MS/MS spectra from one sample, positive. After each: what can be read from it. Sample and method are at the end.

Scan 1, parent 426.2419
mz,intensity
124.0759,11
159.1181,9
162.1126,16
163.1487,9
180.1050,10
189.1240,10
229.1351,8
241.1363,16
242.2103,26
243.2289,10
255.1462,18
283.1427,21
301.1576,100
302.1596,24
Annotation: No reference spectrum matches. No formula scored well. By mass alone: 163.1487 C12H19+, 159.1181 C12H15+. Retention time: 434 s.

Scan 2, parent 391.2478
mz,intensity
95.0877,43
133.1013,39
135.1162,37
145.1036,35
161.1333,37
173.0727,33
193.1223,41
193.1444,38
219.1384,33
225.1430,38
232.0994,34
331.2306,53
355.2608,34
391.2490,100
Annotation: Ion formula C21H36NaO5+; adduct and structure open. Another ion of the same compound would help confirm this. Some main peaks are unassigned, so the spectrum may be mixed. Retention time: 435 s.

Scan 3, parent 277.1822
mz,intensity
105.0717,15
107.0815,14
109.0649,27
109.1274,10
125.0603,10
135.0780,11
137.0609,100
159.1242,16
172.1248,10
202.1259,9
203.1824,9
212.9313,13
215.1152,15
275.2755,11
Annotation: Tentative composition C17H25O3+. Retention time: 436 s.

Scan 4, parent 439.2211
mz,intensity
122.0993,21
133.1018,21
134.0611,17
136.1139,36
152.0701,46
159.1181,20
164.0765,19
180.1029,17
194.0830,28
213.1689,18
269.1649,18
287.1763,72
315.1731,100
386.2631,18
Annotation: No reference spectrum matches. No formula scored well. By mass alone: 159.1181 C12H15+, 136.1139 C9H14N+, 133.1018 C10H13+. Retention time: 440 s.

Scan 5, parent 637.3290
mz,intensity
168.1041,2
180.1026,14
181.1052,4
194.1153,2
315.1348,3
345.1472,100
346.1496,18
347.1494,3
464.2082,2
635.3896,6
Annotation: Tentative composition C34H45N4O8+. Retention time: 442 s.

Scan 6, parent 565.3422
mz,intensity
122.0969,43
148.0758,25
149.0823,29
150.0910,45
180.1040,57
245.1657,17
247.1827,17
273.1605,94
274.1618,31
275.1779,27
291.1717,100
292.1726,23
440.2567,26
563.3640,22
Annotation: Tentative composition C32H45N4O5+. This scan alone may not settle the call. Retention time: 444 s.

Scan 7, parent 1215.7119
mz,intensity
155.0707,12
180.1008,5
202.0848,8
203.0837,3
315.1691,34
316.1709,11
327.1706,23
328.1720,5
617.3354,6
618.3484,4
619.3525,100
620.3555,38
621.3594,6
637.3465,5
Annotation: Tentative composition C66H96N8NaO12+. Some main peaks are unassigned, so the spectrum may be mixed. Retention time: 452 s.

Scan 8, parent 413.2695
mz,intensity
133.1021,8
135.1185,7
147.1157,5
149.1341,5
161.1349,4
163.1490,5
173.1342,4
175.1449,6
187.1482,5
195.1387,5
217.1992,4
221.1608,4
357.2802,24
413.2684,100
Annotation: Fragment formulas: 195.1387 C12H19O2+, 135.1185 C10H15+, 133.1021 C10H13+. Tentative composition C24H38NaO4+. Likely class: Steroids and steroid derivatives. Retention time: 453 s.
Possible structures for C24H38O4 [M+Na]+ (probability): Apocholic acid, CC(CCC(=O)O)C1CCC2=C3CCC4CC(O)CCC4(C)C3CC(O)C21C (0.25); not listed (0.75)

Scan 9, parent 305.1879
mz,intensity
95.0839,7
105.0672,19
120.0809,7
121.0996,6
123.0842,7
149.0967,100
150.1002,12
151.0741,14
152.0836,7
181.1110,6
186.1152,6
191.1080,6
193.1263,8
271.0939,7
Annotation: Tentative composition C17H25N2O3+. This scan alone may not settle the call. Retention time: 454 s.

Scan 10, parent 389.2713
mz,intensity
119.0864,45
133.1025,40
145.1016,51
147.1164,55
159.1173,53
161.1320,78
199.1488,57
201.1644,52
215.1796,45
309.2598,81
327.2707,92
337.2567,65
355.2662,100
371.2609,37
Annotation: Ion formula C24H37O4+; adduct and structure open. Retention time: 456 s.

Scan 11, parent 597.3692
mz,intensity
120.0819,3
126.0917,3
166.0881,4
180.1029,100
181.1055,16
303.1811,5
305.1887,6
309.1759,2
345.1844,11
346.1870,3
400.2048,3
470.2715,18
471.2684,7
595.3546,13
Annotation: Likely formula C33H48N4O6 ([M+H]+, ion C33H49N4O6+). Retention time: 460 s.
Possible structures for C33H48N4O6 [M+H]+ (probability): Stercobilinogen, CCC1C(=O)NC(Cc2[nH]c(Cc3[nH]c(CC4NC(=O)C(C)C4CC)c(C)c3CCC(=O)O)c(CCC(=O)O)c2C)C1C (0.62); not listed (0.38)

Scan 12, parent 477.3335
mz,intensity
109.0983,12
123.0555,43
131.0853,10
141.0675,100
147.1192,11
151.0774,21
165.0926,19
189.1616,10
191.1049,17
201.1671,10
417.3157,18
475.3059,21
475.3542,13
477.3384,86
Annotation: Tentative composition C27H45N2O5+. This scan alone may not settle the call. Retention time: 461 s.

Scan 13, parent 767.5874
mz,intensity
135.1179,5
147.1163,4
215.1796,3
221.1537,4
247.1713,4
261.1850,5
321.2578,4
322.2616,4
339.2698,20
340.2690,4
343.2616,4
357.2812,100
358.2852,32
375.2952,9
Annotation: Tentatively CC(CCC(=O)OC1CCC2(C)C(CCC3C2CC(O)C2(C)C(C(C)CCC(=O)O)CCC32)C1)C1CCC2C3CCC4CC(O)CCC4(C)C3CC(O)C12C or a related isomer (C48H78O7, [M+H]+). Retention time: 468 s.
Possible structures for C48H78O7 [M+H]+ (probability): CC(CCC(=O)OC1CCC2(C)C(C1)CC(O)C1C2CCC2(C)C(C(C)CCC(=O)O)CCC12)C1CCC2C3C(O)CC4CC(O)CCC4(C)C3CCC12C (0.12); CC(CCC(=O)OC1CCC2(C)C(CCC3C2CC(O)C2(C)C(C(C)CCC(=O)O)CCC32)C1)C1CCC2C3CCC4CC(O)CCC4(C)C3CC(O)C12C (0.08); CC(CCC(=O)O)C1CCC2C3C(O)CC4CC(OC(=O)CCC(C)C5CCC6C7CCC8CC(O)CCC8(C)C7CC(O)C56C)CCC4(C)C3CCC12C (0.03); CC(CCC(=O)OC1CCC2(C)C(C1)CC(O)C1C2CCC2(C)C(C(C)CCC(=O)O)CCC12)C1CCC2C3CC(O)C4CC(O)CCC4(C)C3CCC12C (0.03); CC(CCC(=O)OC1CC2CC(O)CCC2(C)C2CCC3(C)C(C(C)CCC(=O)O)CCC3C12)C1CCC2C3C(O)CC4CC(O)CCC4(C)C3CCC12C (0.03); not listed (0.71)

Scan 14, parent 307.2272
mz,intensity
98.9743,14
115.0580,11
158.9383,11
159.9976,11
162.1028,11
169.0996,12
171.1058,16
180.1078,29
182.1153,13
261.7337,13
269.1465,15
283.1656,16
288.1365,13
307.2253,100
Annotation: Ion formula C17H32NaO3+; adduct and structure open. Another ion of the same compound would help confirm this. Some main peaks are unassigned, so the spectrum may be mixed. Retention time: 483 s.

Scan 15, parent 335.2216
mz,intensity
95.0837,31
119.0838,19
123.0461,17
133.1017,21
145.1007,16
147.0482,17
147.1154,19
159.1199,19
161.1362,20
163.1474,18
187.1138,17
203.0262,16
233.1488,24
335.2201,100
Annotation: Tentative composition C18H32NaO4+. Another ion of the same compound would help confirm this. Retention time: 488 s.

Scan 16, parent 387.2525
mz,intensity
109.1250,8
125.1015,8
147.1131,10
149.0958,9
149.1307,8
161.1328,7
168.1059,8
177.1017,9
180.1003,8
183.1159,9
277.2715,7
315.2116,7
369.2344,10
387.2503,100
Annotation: Tentative composition C22H36NaO4+. Retention time: 498 s.

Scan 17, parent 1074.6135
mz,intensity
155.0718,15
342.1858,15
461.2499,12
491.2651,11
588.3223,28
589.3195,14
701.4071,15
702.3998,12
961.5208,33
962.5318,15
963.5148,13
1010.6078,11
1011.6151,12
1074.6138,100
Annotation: Likely formula C56H83N9O10S ([M+H]+, ion C56H84N9O10S+). Retention time: 498 s.
Possible structures for C56H83N9O10S [M+H]+ (probability): CCC(C)C1N=C(O)C(CC(C)C)N=C(O)C(CC[S+](C)[O-])N=C(O)C(C(C)CC)N=C(O)C(C(C)C)N=C(O)C(Cc2ccccc2)N=C(O)C(Cc2ccccc2)N=C(O)C2CCCN2C(=O)C2CCCN2C1=O (0.45); Cyclolinopeptide C, CCC(C)C1NC(=O)C(CC[S+](C)[O-])NC(=O)C(C(C)CC)NC(=O)C(C(C)C)NC(=O)C(Cc2ccccc2)NC(=O)C(Cc2ccccc2)NC(=O)C2CCCN2C(=O)C2CCCN2C(=O)C(C(C)CC)NC1=O (0.17); not listed (0.38)

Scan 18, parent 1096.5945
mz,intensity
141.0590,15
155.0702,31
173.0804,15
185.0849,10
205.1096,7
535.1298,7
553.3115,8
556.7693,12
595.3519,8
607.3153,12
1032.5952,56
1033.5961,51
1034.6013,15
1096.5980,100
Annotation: Tentative composition C56H83N9NaO10S+. Another ion of the same compound would help confirm this. Retention time: 498 s.

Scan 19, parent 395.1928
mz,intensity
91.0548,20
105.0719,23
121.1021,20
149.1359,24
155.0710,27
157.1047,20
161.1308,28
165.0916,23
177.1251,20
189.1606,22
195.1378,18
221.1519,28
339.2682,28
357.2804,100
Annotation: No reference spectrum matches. No formula scored well. By mass alone: 121.1021 C9H13+, 91.0548 C7H7+. Retention time: 502 s.

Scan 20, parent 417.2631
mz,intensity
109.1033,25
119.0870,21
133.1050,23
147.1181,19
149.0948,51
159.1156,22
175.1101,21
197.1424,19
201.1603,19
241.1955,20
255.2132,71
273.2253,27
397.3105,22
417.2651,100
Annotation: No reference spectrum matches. No formula scored well. By mass alone: 147.1181 C11H15+. Retention time: 521 s.

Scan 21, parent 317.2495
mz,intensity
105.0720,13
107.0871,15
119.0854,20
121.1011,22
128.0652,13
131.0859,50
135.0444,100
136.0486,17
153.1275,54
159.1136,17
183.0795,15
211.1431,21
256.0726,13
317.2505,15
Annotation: Tentative composition C21H33O2+. Retention time: 522 s.
Possible structures for C21H32O2 [M+H]+ (probability): Norboletone, CCC1(O)CCC2C3CCC4=CC(=O)CCC4C3CCC21CC (0.34); CCC1(O)CCC2C3CCC4CC(=O)C=CC4(C)C3CCC21C (0.05); not listed (0.61)

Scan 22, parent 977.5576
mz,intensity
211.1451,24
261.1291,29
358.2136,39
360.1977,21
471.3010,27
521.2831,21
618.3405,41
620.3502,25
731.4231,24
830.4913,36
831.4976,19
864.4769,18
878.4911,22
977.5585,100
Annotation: Tentatively Cyclolinopeptide E, CCC(C)C1NC(=O)C(Cc2ccccc2)NC(=O)C(C(C)CC)NC(=O)C2CCCN2C(=O)C(Cc2ccccc2)NC(=O)C(C(C)C)NC(=O)C(C(C)CC)NC(=O)C(CC[S+](C)[O-])NC1=O or a related isomer (C51H76N8O9S, [M+H]+). Retention time: 528 s.
Possible structures for C51H76N8O9S [M+H]+ (probability): CCC(C)C1N=C(O)C(Cc2ccccc2)N=C(O)C(CC(C)C)N=C(O)C2CCCN2C(=O)C(Cc2ccccc2)N=C(O)C(C(C)C)N=C(O)C(CC(C)C)N=C(O)C(CC[S+](C)[O-])N=C1O (0.30); Cyclolinopeptide E, CCC(C)C1NC(=O)C(Cc2ccccc2)NC(=O)C(C(C)CC)NC(=O)C2CCCN2C(=O)C(Cc2ccccc2)NC(=O)C(C(C)C)NC(=O)C(C(C)CC)NC(=O)C(CC[S+](C)[O-])NC1=O (0.10); not listed (0.60)

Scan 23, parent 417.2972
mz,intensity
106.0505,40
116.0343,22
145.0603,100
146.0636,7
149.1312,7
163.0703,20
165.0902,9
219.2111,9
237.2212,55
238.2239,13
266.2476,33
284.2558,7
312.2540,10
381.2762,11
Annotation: Peaks explained: 266.2476 C17H32NO+, 237.2212 C16H29O+, 145.0603 C5H9N2O3+, 106.0505 C3H8NO3+. Likely formula C21H40N2O6 ([M+H]+, ion C21H41N2O6+). Retention time: 531 s.
Possible structures for C21H40N2O6 [M+H]+ (probability): CCCCCCCCCCCCCC(O)CC(=O)NCC(=O)NC(CO)C(=O)O (in silico) (0.17); CC(C)CCCCCCCCCCC(O)CC(=O)NCC(=O)NC(CO)C(=O)O (in silico) (0.05); not listed (0.78)

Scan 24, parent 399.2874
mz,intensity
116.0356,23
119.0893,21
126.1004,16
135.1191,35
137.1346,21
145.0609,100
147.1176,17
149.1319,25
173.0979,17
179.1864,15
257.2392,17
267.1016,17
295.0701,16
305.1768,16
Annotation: Tentative composition C21H39N2O5+. Another ion of the same compound would help confirm this. Some main peaks are unassigned, so the spectrum may be mixed. Retention time: 532 s.

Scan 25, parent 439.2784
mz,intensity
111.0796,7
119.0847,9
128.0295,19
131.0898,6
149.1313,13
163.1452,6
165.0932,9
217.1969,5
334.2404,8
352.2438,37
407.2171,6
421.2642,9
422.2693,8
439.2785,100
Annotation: Tentative composition C21H40N2NaO6+. Another ion of the same compound would help confirm this. Retention time: 532 s.

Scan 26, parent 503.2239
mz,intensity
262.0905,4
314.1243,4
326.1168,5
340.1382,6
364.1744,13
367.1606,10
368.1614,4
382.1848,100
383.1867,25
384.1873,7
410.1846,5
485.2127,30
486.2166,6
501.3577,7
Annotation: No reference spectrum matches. Formula candidates: C26H35N2O6S+ (95% of fragment height). Precursor loses H2O to 485.2127. Retention time: 539 s.

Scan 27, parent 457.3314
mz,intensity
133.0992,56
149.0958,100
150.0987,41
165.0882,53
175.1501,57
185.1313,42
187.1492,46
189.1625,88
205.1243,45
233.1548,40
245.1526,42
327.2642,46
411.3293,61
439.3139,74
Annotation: Tentative composition C29H45O4+. This scan alone may not settle the call. Retention time: 541 s.

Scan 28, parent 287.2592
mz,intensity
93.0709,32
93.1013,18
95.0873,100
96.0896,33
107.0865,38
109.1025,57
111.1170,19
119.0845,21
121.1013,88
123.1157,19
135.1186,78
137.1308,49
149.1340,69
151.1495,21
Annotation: Assigned ions: 149.1340 C11H17+, 135.1186 C10H15+, 121.1013 C9H13+, 95.0873 C7H11+. Tentative composition C17H35O3+. Retention time: 548 s.
Possible structures for C17H34O3 [M+H]+ (probability): 8-hydroxyheptadecanoic acid, CCCCCCCCCC(O)CCCCCCC(=O)O (0.05); 12-hydroxyheptadecanoic acid, CCCCCC(O)CCCCCCCCCCC(=O)O (0.03); methyl 9-hydroxyhexadecanoate, CCCCCCCC(O)CCCCCCCC(=O)OC (0.03); not listed (0.89)

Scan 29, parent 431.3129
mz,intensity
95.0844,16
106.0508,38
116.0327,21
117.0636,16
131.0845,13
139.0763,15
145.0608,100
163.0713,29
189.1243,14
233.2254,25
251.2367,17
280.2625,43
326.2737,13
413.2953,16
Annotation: Tentatively N-3-hydroxy-13-methyl-hexadecanoyl glycyl-serine, CC(C)CCCCCCCCCCCC(O)CC(=O)NCC(=O)NC(CO)C(=O)O or a related isomer (C22H42N2O6, [M+H]+). This scan alone may not settle the call. Retention time: 556 s.
Possible structures for C22H42N2O6 [M+H]+ (probability): N-3-hydroxy-13-methyl-hexadecanoyl glycyl-serine, CC(C)CCCCCCCCCCCC(O)CC(=O)NCC(=O)NC(CO)C(=O)O (0.59); CCCCCCCCCCCCCCC(O)CC(=O)NCC(=O)NC(CO)C(=O)O (in silico) (0.04); not listed (0.37)

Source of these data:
Listed for the study as a whole: Homo sapiens, Rattus norvegicus
MS platform: maXis
Preparation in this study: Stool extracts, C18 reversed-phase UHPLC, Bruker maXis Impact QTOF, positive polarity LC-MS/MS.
Material: stool
Method: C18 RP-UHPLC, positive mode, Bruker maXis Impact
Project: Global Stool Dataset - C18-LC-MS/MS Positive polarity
